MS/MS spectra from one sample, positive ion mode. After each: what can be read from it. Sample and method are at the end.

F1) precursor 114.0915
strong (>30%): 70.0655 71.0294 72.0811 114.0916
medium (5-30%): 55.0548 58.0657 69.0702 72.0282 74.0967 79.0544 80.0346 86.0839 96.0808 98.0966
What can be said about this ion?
Ion C6H12NO+, likely [M+H]+ of C6H11NO; structure open. RT 6.0 min.
Candidates for C6H11NO [M+H]+, with the chance of each: 3-iminohexan-2-one, CCCC(=N)C(C)=O 0.08 | 2-Acetylpyrrolidine, CC(=O)C1CCCN1 0.05 | 5-iminohexan-2-one, CC(=N)CCC(C)=O 0.03 | something else 0.84
Fragment ions: 55.0548: C4H7+ | 58.0657: C3H8N+ | 69.0702: C5H9+ | 70.0655: C4H8N+ | 72.0811: C4H10N+ | 79.0544: C6H7+ | 96.0808: C6H10N+ | 114.0916: C6H12NO+ precursor

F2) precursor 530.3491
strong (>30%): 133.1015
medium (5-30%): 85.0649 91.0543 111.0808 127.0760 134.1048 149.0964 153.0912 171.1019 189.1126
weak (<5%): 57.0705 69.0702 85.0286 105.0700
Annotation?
Ion C31H48NO6+, likely [M+NH4]+ of C31H44O6; structure open. Class: Benzene and substituted derivatives. RT 6.3 min.
Fragment ions: 57.0705: C4H9+ | 85.0286: C4H5O2+ | 85.0649: C5H9O+ | 91.0543: C7H7+ | 111.0808: C7H11O+ | 127.0760: C7H11O2+ | 133.1015: C10H13+ | 149.0964: C10H13O+ | 153.0912: C9H13O2+ | 171.1019: C9H15O3+ | 189.1126: C9H17O4+

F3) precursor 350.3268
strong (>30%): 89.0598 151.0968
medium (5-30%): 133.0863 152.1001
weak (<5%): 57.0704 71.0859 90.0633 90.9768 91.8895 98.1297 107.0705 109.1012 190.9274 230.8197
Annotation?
[M+NH4]+ of C19H40O4; a weak lead is 2-[2-(2-tridecoxyethoxy)ethoxy]ethanol, CCCCCCCCCCCCCOCCOCCOCCO or something close to it. Class: Organooxygen compounds. RT 6.3 min.
Candidates for C19H40O4 [M+NH4]+, with the chance of each: 2-[2-(2-tridecoxyethoxy)ethoxy]ethanol, CCCCCCCCCCCCCOCCOCCOCCO 0.50 | 2-[2-(2-tridecan-2-yloxyethoxy)ethoxy]ethanol, CCCCCCCCCCCC(C)OCCOCCOCCO 0.09 | something else 0.41
Fragment ions: 107.0705: C4H11O3+ | 151.0968: C6H15O4+

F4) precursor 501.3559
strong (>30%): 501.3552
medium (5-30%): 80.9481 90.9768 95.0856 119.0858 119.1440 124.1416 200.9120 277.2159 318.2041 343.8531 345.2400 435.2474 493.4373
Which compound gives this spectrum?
Ion formula probably C29H50NaO5+. Another ion of the same compound would help confirm this. RT 6.0 min.

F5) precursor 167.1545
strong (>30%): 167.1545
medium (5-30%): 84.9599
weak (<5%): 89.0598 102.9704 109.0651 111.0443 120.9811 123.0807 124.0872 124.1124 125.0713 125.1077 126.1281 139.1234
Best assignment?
Ion formula probably C10H19N2+. This spectrum alone may not be enough to confirm it. RT 6.3 min.

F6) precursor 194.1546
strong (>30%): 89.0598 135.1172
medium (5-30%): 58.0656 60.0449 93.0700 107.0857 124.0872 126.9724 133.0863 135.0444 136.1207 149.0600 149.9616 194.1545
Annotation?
Ion formula probably C12H20NO+. This spectrum alone may not be enough to confirm it. RT 6.1 min.
Fragment ions: 58.0656: C3H8N+ | 60.0449: C2H6NO+ | 93.0700: C7H9+ | 107.0857: C8H11+ | 135.1172: C10H15+ | 194.1545: C12H20NO+ precursor

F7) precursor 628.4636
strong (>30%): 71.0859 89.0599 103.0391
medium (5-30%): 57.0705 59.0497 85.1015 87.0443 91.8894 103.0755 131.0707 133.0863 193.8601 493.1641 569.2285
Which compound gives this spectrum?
[M+NH4]+ of C31H62O11; a weak lead is CCCCCCCCCCCCCOCCOCCOCCOCCOCCOCCOCCOCCOCC(=O)O or something close to it. Class: Carboxylic acids and derivatives. RT 6.3 min.
Candidates for C31H62O11 [M+NH4]+, with the chance of each: CCCCCCCCCCCCCOCCOCCOCCOCCOCCOCCOCCOCCOCC(=O)O 0.54 | something else 0.46
Fragment ions: 57.0705: C4H9+ | 59.0497: C3H7O+ | 71.0859: C5H11+ | 85.1015: C6H13+ | 87.0443: C4H7O2+ | 89.0599: C4H9O2+ | 103.0391: C4H7O3+ | 103.0755: C5H11O2+ | 131.0707: C6H11O3+ | 133.0863: C6H13O3+

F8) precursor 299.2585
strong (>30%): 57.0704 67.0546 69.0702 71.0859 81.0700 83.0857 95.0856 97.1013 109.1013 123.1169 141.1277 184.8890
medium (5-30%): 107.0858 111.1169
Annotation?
Ion C18H35O3+, likely [M+H]+ of C18H34O3; structure open. Class: Fatty Acyls. RT 6.0 min.
Candidates for C18H34O3 [M+H]+, with the chance of each: 9-Oxooctadecanoic acid, CCCCCCCCCC(=O)CCCCCCCC(=O)O 0.46 | 10-Oxooctadecanoic acid, CCCCCCCCC(=O)CCCCCCCCC(=O)O 0.05 | FA 18:1+1O, CCCCCCCCC1OC1CCCCCCCC(=O)O 0.04 | something else 0.45
Fragment ions: 57.0704: C4H9+ | 67.0546: C5H7+ | 69.0702: C5H9+ | 71.0859: C5H11+ | 81.0700: C6H9+ | 83.0857: C6H11+ | 95.0856: C7H11+ | 97.1013: C7H13+ | 107.0858: C8H11+ | 109.1013: C8H13+ | 111.1169: C8H15+ | 123.1169: C9H15+ | 141.1277: C9H17O+

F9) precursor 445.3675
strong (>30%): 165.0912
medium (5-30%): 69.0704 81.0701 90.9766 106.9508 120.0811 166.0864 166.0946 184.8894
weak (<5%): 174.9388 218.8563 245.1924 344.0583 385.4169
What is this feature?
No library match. Candidate ion formulas, none certain: C29H49O3+ (26% of fragment height). Low-mass fragments fit 120.0811 C8H10N+, 81.0701 C6H9+, 69.0704 C5H9+. RT 6.1 min.

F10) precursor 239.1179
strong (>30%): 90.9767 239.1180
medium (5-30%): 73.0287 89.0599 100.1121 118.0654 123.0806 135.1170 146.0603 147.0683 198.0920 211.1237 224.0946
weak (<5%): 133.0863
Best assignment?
Ion formula probably C15H15N2O+. This spectrum alone may not be enough to confirm it. RT 6.2 min.
Fragment ions: 118.0654: C8H8N+ | 123.0806: C8H11O+ | 146.0603: C9H8NO+ | 147.0683: C9H9NO+• | 198.0920: C13H12NO+ | 211.1237: C14H15N2+ | 224.0946: C14H12N2O+• | 239.1180: C15H15N2O+ precursor

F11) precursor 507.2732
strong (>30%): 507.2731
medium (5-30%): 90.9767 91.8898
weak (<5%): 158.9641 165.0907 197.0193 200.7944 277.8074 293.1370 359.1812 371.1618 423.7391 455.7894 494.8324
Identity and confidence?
Composition C29H40NaO6+; not identified further. Another ion of the same compound would help confirm this. RT 6.3 min.

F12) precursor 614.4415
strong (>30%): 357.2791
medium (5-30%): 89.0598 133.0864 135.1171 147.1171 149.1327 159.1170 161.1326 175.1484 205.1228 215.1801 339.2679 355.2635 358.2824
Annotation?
Ion formula probably C37H60NO6+. RT 6.2 min.
Fragment ions: 135.1171: C10H15+ | 147.1171: C11H15+ | 149.1327: C11H17+ | 159.1170: C12H15+ | 161.1326: C12H17+ | 175.1484: C13H19+ | 205.1228: C13H17O2+ | 215.1801: C16H23+ | 339.2679: C24H35O+ | 355.2635: C24H35O2+ | 357.2791: C24H37O2+

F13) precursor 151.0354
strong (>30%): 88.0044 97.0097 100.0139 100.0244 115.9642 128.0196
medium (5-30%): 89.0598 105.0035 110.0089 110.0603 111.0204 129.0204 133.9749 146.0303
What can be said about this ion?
Probably not a sample metabolite as such: magnesium adduct ion, MgC5H7N2O2+. This scan alone may not settle the call. RT 6.2 min.

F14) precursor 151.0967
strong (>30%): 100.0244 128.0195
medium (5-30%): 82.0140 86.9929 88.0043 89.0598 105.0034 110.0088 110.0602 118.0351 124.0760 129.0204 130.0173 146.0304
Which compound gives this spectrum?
Composition C6H15O4+; not identified further. Much of the strong signal is not assigned to this ion. RT 6.0 min.

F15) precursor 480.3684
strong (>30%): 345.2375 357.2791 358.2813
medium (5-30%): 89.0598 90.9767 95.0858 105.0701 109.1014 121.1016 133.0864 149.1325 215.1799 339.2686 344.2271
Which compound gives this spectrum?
Composition C28H50NO5+; not identified further. Much of the strong signal is not assigned to this ion. RT 6.2 min.

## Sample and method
Source: Homo sapiens
MS platform: Q Exactive
Preparation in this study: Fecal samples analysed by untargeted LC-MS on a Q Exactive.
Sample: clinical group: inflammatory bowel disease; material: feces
Dataset: IBD Stool Samples Metabolomics
